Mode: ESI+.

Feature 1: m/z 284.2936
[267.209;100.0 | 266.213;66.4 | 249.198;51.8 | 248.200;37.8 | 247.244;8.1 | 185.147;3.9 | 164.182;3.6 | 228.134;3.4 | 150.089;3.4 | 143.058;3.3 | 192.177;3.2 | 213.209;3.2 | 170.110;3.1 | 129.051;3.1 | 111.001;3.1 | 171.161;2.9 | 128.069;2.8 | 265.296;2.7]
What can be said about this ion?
Tentative composition C18H38NO+. A better scan would help confirm this. Much of the strong signal is not assigned to this ion. Elutes at 1989 s.

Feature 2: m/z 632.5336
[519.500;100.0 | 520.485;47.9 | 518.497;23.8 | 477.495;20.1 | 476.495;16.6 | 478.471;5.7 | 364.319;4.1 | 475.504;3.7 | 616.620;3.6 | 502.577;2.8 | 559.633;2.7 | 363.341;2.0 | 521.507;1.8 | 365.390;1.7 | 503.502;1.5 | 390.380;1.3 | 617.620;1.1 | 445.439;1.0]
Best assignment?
Tentative formulas, best first: C36H75NO5P+, score 0.09. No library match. Elutes at 1997 s.

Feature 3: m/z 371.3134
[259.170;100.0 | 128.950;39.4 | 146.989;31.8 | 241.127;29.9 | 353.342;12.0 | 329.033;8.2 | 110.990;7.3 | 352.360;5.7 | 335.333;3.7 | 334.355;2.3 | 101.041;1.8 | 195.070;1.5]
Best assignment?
The ion is C22H43O4+. A better scan would help confirm this. Much of the strong signal is not assigned to this ion. Elutes at 2011 s.

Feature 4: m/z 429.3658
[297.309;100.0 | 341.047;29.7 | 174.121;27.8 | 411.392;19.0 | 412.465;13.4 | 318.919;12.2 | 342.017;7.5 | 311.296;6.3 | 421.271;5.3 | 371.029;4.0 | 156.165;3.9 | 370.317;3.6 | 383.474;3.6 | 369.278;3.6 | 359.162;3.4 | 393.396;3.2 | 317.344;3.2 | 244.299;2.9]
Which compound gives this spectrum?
Reads as siloxane background ion. A better scan would help confirm this. Elutes at 2019 s.

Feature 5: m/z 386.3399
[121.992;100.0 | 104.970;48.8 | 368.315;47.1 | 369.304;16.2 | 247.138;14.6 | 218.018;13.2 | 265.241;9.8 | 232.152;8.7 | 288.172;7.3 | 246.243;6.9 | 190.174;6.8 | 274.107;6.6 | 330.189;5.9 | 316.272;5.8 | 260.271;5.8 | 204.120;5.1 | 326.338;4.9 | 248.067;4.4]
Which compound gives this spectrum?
The ion is C26H44NO+. A better scan would help confirm this. Elutes at 1998 s.

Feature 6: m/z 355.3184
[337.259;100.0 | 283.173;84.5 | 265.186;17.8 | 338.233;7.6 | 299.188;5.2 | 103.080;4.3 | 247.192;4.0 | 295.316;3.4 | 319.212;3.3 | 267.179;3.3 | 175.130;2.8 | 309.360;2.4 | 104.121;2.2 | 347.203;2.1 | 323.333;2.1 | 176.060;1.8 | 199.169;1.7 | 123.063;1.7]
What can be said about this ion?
The ion is C22H43O3+. A better scan would help confirm this. Much of the strong signal is not assigned to this ion. Elutes at 1992 s.

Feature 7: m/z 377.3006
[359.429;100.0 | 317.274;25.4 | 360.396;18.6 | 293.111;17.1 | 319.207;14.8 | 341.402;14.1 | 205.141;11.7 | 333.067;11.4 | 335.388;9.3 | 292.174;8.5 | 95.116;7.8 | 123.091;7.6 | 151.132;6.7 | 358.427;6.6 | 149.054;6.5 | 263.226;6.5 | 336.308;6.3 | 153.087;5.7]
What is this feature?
Tentative composition C20H37N6O+. A better scan would help confirm this. Elutes at 1991 s.

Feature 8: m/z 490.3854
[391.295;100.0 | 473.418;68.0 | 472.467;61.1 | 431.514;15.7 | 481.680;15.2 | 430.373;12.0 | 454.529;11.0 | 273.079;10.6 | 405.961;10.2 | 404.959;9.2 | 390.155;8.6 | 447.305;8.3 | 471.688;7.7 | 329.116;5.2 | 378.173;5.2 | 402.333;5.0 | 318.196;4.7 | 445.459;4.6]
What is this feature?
Tentative composition C30H52NO4+. Much of the strong signal is not assigned to this ion. Elutes at 1972 s.

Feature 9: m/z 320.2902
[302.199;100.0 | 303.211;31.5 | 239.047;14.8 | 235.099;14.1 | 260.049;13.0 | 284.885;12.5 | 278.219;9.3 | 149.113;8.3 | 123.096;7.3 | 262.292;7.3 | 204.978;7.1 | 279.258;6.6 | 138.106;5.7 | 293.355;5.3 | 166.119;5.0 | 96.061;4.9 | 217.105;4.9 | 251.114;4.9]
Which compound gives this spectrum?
Tentative composition C19H39NNaO+. This ion alone may not settle the call. Much of the strong signal is not assigned to this ion. Elutes at 1984 s.

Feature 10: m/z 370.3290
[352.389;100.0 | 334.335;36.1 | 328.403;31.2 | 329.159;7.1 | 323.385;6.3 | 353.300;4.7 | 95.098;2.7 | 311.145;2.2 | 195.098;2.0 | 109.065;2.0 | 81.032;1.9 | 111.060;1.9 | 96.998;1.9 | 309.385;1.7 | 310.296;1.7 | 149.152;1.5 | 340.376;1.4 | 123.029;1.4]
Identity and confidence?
Tentative composition C22H44NO3+. Much of the strong signal is not assigned to this ion. Elutes at 2017 s.

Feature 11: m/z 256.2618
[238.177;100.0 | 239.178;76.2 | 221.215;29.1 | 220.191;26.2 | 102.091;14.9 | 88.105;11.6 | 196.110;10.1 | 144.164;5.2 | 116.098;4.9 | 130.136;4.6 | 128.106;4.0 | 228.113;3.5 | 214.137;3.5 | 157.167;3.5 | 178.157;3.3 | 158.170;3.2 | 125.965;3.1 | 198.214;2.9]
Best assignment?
Tentative composition C16H34NO+. A better scan would help confirm this. Much of the strong signal is not assigned to this ion. Elutes at 1980 s.

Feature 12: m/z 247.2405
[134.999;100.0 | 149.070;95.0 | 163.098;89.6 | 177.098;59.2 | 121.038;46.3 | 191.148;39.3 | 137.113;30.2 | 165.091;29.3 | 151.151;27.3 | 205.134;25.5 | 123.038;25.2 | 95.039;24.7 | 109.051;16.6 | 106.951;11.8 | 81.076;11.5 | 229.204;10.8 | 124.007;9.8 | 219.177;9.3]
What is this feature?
The ion is C18H31+. A better scan would help confirm this. Much of the strong signal is not assigned to this ion. Elutes at 1986 s.

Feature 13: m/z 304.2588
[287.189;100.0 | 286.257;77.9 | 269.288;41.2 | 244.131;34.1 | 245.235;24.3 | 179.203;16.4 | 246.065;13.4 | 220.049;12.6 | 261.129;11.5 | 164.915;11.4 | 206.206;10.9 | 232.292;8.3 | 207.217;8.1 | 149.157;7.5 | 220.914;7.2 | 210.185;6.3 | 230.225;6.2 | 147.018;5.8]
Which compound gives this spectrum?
The ion is C18H35NNaO+. This ion alone may not settle the call. Much of the strong signal is not assigned to this ion. Elutes at 1976 s.

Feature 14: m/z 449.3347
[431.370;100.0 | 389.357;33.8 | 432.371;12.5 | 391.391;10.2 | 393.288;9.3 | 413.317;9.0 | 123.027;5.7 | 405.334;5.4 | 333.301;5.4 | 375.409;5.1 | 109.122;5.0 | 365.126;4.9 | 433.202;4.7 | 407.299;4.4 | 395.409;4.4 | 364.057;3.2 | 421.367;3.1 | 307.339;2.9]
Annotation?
Tentative composition C26H45N2O4+. A better scan would help confirm this. Much of the strong signal is not assigned to this ion. Elutes at 2018 s.

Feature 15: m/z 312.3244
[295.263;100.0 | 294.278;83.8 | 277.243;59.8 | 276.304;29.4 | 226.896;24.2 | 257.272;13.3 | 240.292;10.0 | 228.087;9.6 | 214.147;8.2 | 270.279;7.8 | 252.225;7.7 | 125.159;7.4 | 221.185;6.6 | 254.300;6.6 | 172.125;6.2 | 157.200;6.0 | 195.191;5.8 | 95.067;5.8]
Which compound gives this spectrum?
Tentative composition C20H42NO+. A better scan would help confirm this. Elutes at 1975 s.

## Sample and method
Organism or sample type: Homo sapiens
Acquired on: LTQ Orbitrap Velos
Method: lipidomics, positive mode
Time: 18 hours
Treatment: icMERS-CoV infection
Material: Calu-3 2B4 cells
Data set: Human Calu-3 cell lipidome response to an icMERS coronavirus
